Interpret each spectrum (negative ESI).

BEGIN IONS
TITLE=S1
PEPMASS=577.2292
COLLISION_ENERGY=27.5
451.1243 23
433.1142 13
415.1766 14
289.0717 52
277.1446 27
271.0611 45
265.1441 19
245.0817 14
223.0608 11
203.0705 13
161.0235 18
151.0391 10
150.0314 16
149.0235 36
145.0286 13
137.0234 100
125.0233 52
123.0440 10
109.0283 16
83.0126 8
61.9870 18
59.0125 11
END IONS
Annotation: Mass differences fit C6H10O5 to 415.1766. Fragments with one fitting formula: 150.0314 C6H4N3O2-.

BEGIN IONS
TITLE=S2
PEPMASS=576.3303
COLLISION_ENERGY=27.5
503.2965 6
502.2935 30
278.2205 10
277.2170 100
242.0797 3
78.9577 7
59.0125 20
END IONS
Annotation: Ion C28H51NO9P-, likely [M+CH3COO]- of C26H48NO7P; structure open.
Annotated peaks: m/z 277.2170 C18H29O2- | m/z 502.2935 C25H45NO7P- (C3H6O2 lost)

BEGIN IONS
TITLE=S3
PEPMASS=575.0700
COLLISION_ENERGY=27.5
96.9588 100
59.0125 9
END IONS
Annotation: Reads as inorganic or metal-containing ion.

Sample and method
Source given for the study: Carya illinoinensis
MS platform: Q Exactive
Study: Reference metabolome of Carya illinoinensis, several tissues, redundant spectra removed
